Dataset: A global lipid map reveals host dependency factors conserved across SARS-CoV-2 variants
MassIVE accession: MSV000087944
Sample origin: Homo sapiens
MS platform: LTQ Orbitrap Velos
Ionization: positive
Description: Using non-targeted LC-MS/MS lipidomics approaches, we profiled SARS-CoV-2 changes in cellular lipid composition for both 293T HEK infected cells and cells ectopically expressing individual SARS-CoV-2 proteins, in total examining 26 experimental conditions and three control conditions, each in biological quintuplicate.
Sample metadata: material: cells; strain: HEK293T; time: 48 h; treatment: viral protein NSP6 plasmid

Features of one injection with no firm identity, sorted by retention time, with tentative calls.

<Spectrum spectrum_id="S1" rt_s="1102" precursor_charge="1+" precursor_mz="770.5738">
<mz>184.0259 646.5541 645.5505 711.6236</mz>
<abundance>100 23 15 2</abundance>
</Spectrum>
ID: Ion C43H81NO8P+, likely [M+H]+ of C43H80NO8P; structure open. Class: Glycerophospholipids. Confidence 0.81.
Peak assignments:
  184.0259 C7H6NO5+
  645.5505 C41H73O5+ (loss of C2H8NO3P)

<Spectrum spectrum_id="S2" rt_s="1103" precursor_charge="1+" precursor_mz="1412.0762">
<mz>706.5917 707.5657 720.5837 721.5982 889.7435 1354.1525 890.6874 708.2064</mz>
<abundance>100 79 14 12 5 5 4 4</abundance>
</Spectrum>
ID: Ion formula probably C76H153N2O16P2+. This ion alone may not settle the call. Much of the strong signal is not assigned to this ion.

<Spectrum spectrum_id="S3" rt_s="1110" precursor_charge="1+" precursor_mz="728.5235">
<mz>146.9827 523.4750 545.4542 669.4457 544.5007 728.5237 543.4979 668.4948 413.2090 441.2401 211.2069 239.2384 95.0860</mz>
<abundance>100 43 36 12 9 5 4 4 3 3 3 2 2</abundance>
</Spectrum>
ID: Ion C38H76NNaO8P+, likely [M+Na]+ of C38H76NO8P; structure open. Class: Glycerophospholipids. Confidence 0.90.
Peak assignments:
  146.9827 C2H5NaO4P+
  523.4750 C33H63O4+
  728.5237 precursor

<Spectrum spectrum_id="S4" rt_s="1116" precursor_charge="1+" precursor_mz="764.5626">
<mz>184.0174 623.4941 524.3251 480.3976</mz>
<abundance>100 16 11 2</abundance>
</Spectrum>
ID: Ion formula probably C44H79NO7P+. Confidence 0.50.
Peak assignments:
  184.0174 C7H7NO3P+

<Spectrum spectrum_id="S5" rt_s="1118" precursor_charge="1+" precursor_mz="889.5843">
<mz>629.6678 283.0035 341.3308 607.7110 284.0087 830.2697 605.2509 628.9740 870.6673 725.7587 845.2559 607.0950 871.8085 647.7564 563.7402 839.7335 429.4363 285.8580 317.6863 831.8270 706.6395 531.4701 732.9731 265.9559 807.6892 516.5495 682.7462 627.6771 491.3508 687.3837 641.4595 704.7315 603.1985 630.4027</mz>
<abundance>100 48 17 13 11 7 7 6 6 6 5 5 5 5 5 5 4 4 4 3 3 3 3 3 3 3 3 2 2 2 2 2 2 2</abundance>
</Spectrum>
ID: Ion formula probably C47H86O13P+. This scan alone may not settle the call. Much of the strong signal is not assigned to this ion.

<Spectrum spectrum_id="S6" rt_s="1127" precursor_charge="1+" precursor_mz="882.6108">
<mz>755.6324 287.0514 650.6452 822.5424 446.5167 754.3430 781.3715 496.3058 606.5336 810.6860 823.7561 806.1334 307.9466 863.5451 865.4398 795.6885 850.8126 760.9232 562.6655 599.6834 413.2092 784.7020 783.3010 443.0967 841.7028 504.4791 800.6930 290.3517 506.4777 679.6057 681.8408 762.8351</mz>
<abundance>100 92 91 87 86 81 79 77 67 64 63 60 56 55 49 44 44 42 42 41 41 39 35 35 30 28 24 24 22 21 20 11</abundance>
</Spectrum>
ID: Ion formula probably C45H89NO13P+. This ion alone may not settle the call.

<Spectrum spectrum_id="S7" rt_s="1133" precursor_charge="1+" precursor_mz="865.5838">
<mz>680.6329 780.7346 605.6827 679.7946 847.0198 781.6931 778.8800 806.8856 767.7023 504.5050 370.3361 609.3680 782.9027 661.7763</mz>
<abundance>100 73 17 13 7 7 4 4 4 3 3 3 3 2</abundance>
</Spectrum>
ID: Ion formula probably C45H86O13P+. This ion alone may not settle the call. Much of the strong signal is not assigned to this ion.

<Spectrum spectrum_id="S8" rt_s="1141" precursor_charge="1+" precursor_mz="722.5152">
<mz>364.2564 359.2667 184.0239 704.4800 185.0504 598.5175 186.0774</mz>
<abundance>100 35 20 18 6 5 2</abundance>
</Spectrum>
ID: Ion formula probably C41H73NO7P+. This scan alone may not settle the call. Much of the strong signal is not assigned to this ion.

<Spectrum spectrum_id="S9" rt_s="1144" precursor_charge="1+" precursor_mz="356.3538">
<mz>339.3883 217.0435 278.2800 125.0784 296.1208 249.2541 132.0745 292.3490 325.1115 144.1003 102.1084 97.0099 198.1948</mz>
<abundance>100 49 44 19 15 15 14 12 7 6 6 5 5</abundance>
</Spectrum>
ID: Ion formula probably C22H46NO2+.

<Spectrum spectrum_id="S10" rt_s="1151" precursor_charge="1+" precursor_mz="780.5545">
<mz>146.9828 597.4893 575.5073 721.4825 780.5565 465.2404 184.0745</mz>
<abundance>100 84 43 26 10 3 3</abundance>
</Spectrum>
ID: Ion C42H80NNaO8P+, likely [M+Na]+ of C42H80NO8P; structure open. Class: Glycerophospholipids. Confidence 0.83.
Peak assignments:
  146.9828 C2H5NaO4P+
  575.5073 C37H67O4+
  721.4825 C39H71NaO8P+ (loss of C3H9N)
  780.5565 precursor

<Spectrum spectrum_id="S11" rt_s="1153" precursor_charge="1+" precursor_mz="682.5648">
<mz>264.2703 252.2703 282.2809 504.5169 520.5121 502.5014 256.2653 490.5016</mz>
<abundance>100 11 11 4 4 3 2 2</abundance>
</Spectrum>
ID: Probably HexCer 34:1;O2, C40H77NO8, as [M+H-H2O]+. Confidence 0.81.
Peak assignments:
  252.2703 C17H34N+
  264.2703 C18H34N+
  282.2809 C18H36NO+
  504.5169 C34H66NO+ (loss of C6H10O6)

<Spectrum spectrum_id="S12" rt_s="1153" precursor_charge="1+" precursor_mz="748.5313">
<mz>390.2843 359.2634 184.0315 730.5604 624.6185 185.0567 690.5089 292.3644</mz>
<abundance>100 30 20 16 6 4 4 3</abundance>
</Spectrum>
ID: Ion formula probably C43H75NO7P+. This scan alone may not settle the call.

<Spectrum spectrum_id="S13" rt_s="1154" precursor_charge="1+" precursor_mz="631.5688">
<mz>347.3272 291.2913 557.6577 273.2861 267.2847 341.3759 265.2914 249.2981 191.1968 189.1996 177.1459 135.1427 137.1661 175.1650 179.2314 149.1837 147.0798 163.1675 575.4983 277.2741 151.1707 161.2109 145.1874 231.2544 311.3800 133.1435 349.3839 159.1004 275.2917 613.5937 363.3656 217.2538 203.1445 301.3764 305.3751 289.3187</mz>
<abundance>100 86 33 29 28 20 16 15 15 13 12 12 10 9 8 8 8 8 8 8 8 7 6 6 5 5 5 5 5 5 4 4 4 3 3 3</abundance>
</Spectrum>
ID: Ion formula probably C41H75O4+. This scan alone may not settle the call. Much of the strong signal is not assigned to this ion.

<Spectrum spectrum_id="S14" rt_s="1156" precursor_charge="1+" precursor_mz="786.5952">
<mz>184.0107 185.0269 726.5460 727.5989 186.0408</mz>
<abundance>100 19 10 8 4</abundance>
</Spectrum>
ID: Ion formula probably C44H83NO8P+. What was isolated is the M+2 isotope of that ion.

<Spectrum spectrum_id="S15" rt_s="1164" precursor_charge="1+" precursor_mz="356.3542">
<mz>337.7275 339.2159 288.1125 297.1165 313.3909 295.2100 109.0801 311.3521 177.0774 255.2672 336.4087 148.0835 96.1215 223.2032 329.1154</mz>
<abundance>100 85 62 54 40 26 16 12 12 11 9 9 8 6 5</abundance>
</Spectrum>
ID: Composition C22H46NO2+; not identified further. Much of the strong signal is not assigned to this ion.

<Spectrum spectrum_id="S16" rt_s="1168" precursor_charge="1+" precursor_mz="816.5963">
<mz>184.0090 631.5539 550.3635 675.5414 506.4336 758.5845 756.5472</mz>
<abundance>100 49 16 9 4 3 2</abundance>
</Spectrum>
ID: Ion formula probably C48H83NO7P+. This scan alone may not settle the call. Confidence 0.68.
